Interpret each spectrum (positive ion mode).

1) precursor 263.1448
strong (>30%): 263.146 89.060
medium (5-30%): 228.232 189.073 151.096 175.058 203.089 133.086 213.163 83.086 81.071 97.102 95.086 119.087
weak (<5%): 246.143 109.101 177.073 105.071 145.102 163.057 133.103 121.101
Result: Small ions: 145.102 C11H13+, 121.101 C9H13+, 109.101 C8H13+, 95.086 C7H11+, 89.060 C4H9O2+, 83.086 C6H11+, 81.071 C6H9+. No confident formula. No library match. Retention time: 4.8 min.

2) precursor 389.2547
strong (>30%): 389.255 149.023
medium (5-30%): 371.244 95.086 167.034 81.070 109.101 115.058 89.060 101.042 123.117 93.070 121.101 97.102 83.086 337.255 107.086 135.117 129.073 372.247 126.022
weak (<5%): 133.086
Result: Losses from the precursor: H2O to 371.244. Small ions: 135.117 C10H15+, 123.117 C9H15+, 121.101 C9H13+, 109.101 C8H13+, 107.086 C8H11+, 97.102 C7H13+, 95.086 C7H11+, 93.070 C7H9+, 89.060 C4H9O2+, 83.086 C6H11+, 81.070 C6H9+. Ranked ion formulas (unconfirmed): C21H33N4O3+ (74% of fragment height). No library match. Retention time: 4.8 min.

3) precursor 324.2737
strong (>30%): 89.060 [C4H9O2+] 307.248 [C16H35O5+ (loss of NH3)] 133.086 195.123 [C8H19O5+]
medium (5-30%): 308.251 177.112 107.071 [C4H11O3+] 201.185 151.096 [C6H15O4+] 90.063
weak (<5%): 196.126 113.133 157.159 134.089 95.086 309.253 83.086 81.070 202.188 263.222 87.045 107.086
Result: [M+NH4]+ of C16H34O5, probably CCCCCCCCOCCOCCOCCOCCO. Likely class: Organooxygen compounds. Retention time: 4.8 min.
Possible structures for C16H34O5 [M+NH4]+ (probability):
CCCCCCCCOCCOCCOCCOCCO (71%)
not listed (29%)

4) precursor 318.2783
strong (>30%): 183.174 [C12H23O+] 318.279 [C21H36NO+ (precursor)]
medium (5-30%): 91.055 [C7H7+] 184.178 95.086 [C7H11+] 136.112 [C9H14N+] 81.070 [C6H9+] 109.102 [C8H13+]
weak (<5%): 123.117 [C9H15+] 243.178 242.175 97.102 83.086 277.159 141.127 125.096 133.101 87.044 107.086 245.069 226.217 301.216
Result: Likely formula C21H36NO ([M]+, ion C21H36NO+). Retention time: 4.8 min.
Possible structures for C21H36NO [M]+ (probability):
CCCCCCCCC(=O)CCC[N+](C)(C)Cc1ccccc1 (in silico) (13%)
not listed (87%)

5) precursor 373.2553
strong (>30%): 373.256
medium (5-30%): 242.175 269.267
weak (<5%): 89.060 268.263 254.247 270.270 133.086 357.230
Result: Ion formula C18H38NaO6+; adduct and structure open. This ion alone may not settle the call. Retention time: 4.8 min.

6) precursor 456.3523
strong (>30%): 89.060 [C4H9O2+] 133.086
medium (5-30%): 177.112 439.326 [C22H47O8+ (loss of NH3)] 201.185 [C12H25O2+] 327.201 [C14H31O8+] 245.211 [C14H29O3+] 117.091 [C6H13O2+] 440.330
weak (<5%): 90.063 157.159 [C10H21O+] 87.045 [C4H7O2+] 134.089 113.133 221.138 283.175 107.071 239.149 447.346 178.115 131.070 328.205
Result: Tentatively CCCCCCCCOCCOCCOCCOCCOCCOCCOCCO (C22H46O8, [M+NH4]+). Likely class: Organooxygen compounds. Retention time: 4.8 min.
Possible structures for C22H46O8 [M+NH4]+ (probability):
CCCCCCCCOCCOCCOCCOCCOCCOCCOCCO (50%)
CCCCC(CC)COCCOCCOCCOCCOCCOCCOCCO (7%)
not listed (43%)

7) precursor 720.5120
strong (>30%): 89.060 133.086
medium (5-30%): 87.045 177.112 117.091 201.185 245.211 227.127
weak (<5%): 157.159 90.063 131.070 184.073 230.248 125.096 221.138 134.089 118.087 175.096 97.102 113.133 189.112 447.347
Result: Small ions: 117.091 C6H13O2+, 89.060 C4H9O2+, 87.045 C4H7O2+. Ranked ion formulas (unconfirmed): C40H70N3O8+ (93% of fragment height). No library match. Retention time: 4.8 min.

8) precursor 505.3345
strong (>30%): 505.335 [C24H50NaO9+ (precursor)]
medium (5-30%): 230.248 89.060 [C4H9O2+] 133.086 317.172
weak (<5%): 87.045 [C4H7O2+] 125.096 [C8H13O+] 231.251 227.128 [C12H19O4+] 107.086 [C8H11+] 81.071 [C6H9+] 177.114 95.086 [C7H11+] 97.102 [C7H13+] 109.101 [C8H13+] 83.087 117.091 [C6H13O2+] 133.101 93.070 [C7H9+] 80.055 189.112 [C9H17O4+] 101.061
Result: Likely formula C24H50O9 ([M+Na]+, ion C24H50NaO9+). Likely class: Organooxygen compounds. This ion alone may not settle the call. Retention time: 4.9 min.

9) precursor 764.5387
strong (>30%): 89.060 [C4H9O2+] 133.086
medium (5-30%): 87.045 [C4H7O2+] 177.112 117.091 [C6H13O2+] 227.131 201.185 [C12H25O2+] 764.546 [C36H78NO15+ (precursor)] 125.098 230.248 [C14H32NO+]
weak (<5%): 184.073 131.070 [C6H11O3+] 97.102 [C7H13+] 189.115 221.139 [C10H21O5+] 245.211 [C14H29O3+] 90.064 157.159 447.346 83.087 175.099 95.086
Result: Likely formula C36H74O15 ([M+NH4]+, ion C36H78NO15+). A better scan would help confirm this. Retention time: 4.9 min.
Possible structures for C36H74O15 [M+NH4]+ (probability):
CCCCCCCCOCCOCCOCCOCCOCCOCCOCCOCCOCCOCCOCCOCCOCCOCCO (21%)
not listed (79%)

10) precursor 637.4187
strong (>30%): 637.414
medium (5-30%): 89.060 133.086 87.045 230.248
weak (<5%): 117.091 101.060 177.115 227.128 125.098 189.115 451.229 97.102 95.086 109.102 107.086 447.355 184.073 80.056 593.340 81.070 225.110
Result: Small ions: 117.091 C6H13O2+, 109.102 C8H13+, 107.086 C8H11+, 101.060 C5H9O2+, 97.102 C7H13+, 95.086 C7H11+, 89.060 C4H9O2+, 87.045 C4H7O2+, 81.070 C6H9+. No confident formula. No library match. Retention time: 4.9 min.

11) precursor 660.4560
strong (>30%): 185.154 [C11H21O2+]
medium (5-30%): 89.060 [C4H9O2+] 133.086 186.157 227.128 [C12H19O4+] 189.112 [C9H17O4+] 125.096 [C8H13O+]
weak (<5%): 177.112 199.169 [C12H23O2+] 87.045 97.102 117.091 228.131 81.070 83.086 107.086 245.138 175.097 229.180 415.232 213.111 153.091
Result: Tentatively CCCCCCCCC(=O)OCCOCCOCCOCCOCCOCCOCCOCCOCCOCCOCCO (C31H62O13, [M+NH4]+). Likely class: Fatty Acyls. Retention time: 4.9 min.
Possible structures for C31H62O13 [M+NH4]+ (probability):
CCCCCCCCC(=O)OCCOCCOCCOCCOCCOCCOCCOCCOCCOCCOCCO (70%)
not listed (30%)

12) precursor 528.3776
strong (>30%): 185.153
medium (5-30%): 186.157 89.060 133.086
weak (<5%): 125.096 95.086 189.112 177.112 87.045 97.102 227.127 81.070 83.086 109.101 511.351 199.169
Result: Small ions: 89.060 C4H9O2+. Ranked ion formulas (unconfirmed): C31H50N3O4+ (90% of fragment height). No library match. Retention time: 4.9 min.

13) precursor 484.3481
strong (>30%): 185.154 [C11H21O2+]
medium (5-30%): 186.157 89.060 [C4H9O2+] 133.086
weak (<5%): 230.248 177.112 87.045 467.321 81.070 95.086 199.169
Result: Tentatively CCCCCCCCC(=O)OCCOCCOCCOCCOCCOCCOCCO (C23H46O9, [M+NH4]+). Likely class: Fatty Acyls. Retention time: 4.9 min.
Possible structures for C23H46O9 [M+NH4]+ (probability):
CCCCCCCCC(=O)OCCOCCOCCOCCOCCOCCOCCO (62%)
not listed (38%)

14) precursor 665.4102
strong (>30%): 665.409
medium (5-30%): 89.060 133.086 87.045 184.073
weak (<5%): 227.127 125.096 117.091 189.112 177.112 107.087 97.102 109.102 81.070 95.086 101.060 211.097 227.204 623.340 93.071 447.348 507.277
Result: Small ions: 125.096 C8H13O+, 117.091 C6H13O2+, 109.102 C8H13+, 101.060 C5H9O2+, 97.102 C7H13+, 95.086 C7H11+, 89.060 C4H9O2+, 87.045 C4H7O2+, 81.070 C6H9+. No confident formula. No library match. Retention time: 4.9 min.

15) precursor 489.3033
strong (>30%): 489.302 [C23H46NaO9+ (precursor)] 89.060 [C4H9O2+]
medium (5-30%): 133.086 87.045 [C4H7O2+] 81.070 [C6H9+] 95.086 [C7H11+] 109.101 [C8H13+] 107.086 [C8H11+] 177.112 125.096 [C8H13O+] 93.070 [C7H9+]
weak (<5%): 85.102 [C6H13+] 80.055 117.091 [C6H13O2+] 121.101 [C9H13+] 83.086 [C6H11+] 105.070 [C8H9+] 147.117 [C11H15+] 447.346 109.065 [C7H9O+] 135.118 119.086 [C9H11+]
Result: Tentatively CCCCCCCCC(=O)OCCOCCOCCOCCOCCOCCOCCO (C23H46O9, [M+Na]+). Likely class: Fatty Acyls. This ion alone may not settle the call. Retention time: 4.9 min.

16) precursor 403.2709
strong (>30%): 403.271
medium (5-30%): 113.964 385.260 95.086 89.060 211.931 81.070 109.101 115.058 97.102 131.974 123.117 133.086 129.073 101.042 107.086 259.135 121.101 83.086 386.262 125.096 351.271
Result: Small ions: 125.096 C8H13O+, 123.117 C9H15+, 121.101 C9H13+, 109.101 C8H13+, 107.086 C8H11+, 97.102 C7H13+, 95.086 C7H11+, 89.060 C4H9O2+, 83.086 C6H11+, 81.070 C6H9+. No confident formula. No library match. Retention time: 4.9 min.

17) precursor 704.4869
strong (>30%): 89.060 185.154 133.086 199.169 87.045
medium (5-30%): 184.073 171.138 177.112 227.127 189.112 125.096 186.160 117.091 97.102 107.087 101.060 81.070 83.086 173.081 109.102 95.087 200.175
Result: Small ions: 109.102 C8H13+, 101.060 C5H9O2+, 97.102 C7H13+, 89.060 C4H9O2+, 87.045 C4H7O2+, 83.086 C6H11+, 81.070 C6H9+. No confident formula. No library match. Retention time: 4.9 min.

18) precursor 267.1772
strong (>30%): 267.178 [C16H27OS+ (precursor)]
medium (5-30%): 95.086 [C7H11+] 109.101 [C8H13+] 217.195 [C16H25+ (loss of H2OS)] 123.117 [C9H15+]
weak (<5%): 121.101 [C9H13+] 81.070 [C6H9+] 135.117 [C10H15+] 107.086 [C8H11+] 149.133 [C11H17+] 77.007 137.132 [C10H17+] 93.070 [C7H9+] 97.102 [C7H13+] 219.211 [C16H27+ (loss of OS)] 133.101 147.117 [C11H15+] 163.148 [C12H19+] 83.086 [C6H11+] 161.135 191.179 [C14H23+ (loss of C2H4OS)] 119.086 [C9H11+]
Result: Ion formula probably C16H27OS+. Retention time: 5.0 min.

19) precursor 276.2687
strong (>30%): 276.268 [C19H34N+ (precursor)] 91.055 [C7H7+]
medium (5-30%): 184.206 [C12H26N+ (loss of C7H8)]
weak (<5%): 93.070 [C7H9+] 81.070 [C6H9+] 95.086 [C7H11+] 107.086 [C8H11+] 92.058 121.101 [C9H13+] 135.117 [C10H15+] 185.209 105.070 [C8H9+] 133.101 109.101 [C8H13+] 227.179 189.073 149.132 [C11H17+] 119.086 [C9H11+] 203.089 79.055 [C6H7+] 83.086 [C6H11+] 161.132 [C12H17+]
Result: Likely formula C19H34N ([M]+, ion C19H34N+). Likely class: Benzene and substituted derivatives. Retention time: 5.0 min.
Possible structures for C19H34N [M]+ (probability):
Benzyl-dimethyl-decylammonium, CCCCCCCCCC[N+](C)(C)Cc1ccccc1 (29%)
not listed (71%)

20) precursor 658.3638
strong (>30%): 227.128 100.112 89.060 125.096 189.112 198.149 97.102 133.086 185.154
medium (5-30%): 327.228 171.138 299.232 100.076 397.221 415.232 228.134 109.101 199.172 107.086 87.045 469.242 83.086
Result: Small ions: 125.096 C8H13O+, 109.101 C8H13+, 107.086 C8H11+, 100.112 C6H14N+, 100.076 C5H10NO+, 97.102 C7H13+, 89.060 C4H9O2+, 87.045 C4H7O2+, 83.086 C6H11+. No confident formula. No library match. Retention time: 5.0 min.

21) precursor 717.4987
strong (>30%): 89.060 [C4H9O2+] 133.086
medium (5-30%): 85.102 [C6H13+] 87.045 [C4H7O2+] 177.112 117.091 [C6H13O2+]
weak (<5%): 90.063 215.200 131.070 134.089 171.174 127.148 259.227 221.138 161.117 83.086 86.105 175.096 107.071 447.347 178.115
Result: Tentatively CCCCCCCCCOCCOCCOCCOCCOCCOCCOCCOCCOCCOCCOCCOCCOCCO (C35H72O14, [M+H]+). Retention time: 5.0 min.
Possible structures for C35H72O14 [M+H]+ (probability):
CCCCCCCCCOCCOCCOCCOCCOCCOCCOCCOCCOCCOCCOCCOCCOCCO (52%)
not listed (48%)

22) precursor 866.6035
strong (>30%): 89.060 [C4H9O2+] 133.086
medium (5-30%): 85.102 [C6H13+] 177.112 87.045 [C4H7O2+] 117.091 [C6H13O2+] 215.200 [C13H27O2+]
weak (<5%): 131.070 [C6H11O3+] 259.227 [C15H31O3+] 90.064 866.605 [C41H88NO17+ (precursor)] 127.148 171.174 221.138 134.089 175.097 161.117 849.575 178.116 83.086 107.071 447.347
Result: [M+NH4]+ of C41H84O17; a weak lead is CCCCCCCCCOCCOCCOCCOCCOCCOCCOCCOCCOCCOCCOCCOCCOCCOCCOCCOCCO or something close to it. Retention time: 5.0 min.
Possible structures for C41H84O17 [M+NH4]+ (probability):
CCCCCCCCCOCCOCCOCCOCCOCCOCCOCCOCCOCCOCCOCCOCCOCCOCCOCCOCCO (41%)
not listed (59%)

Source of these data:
Organism: Homo sapiens
Instrument: Q Exactive
Preparation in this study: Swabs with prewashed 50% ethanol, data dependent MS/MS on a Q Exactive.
Extract: 50% ethanol swab
Material: skin or object surface swab
Study: MS Group 4 Person 4.1 through 4.4
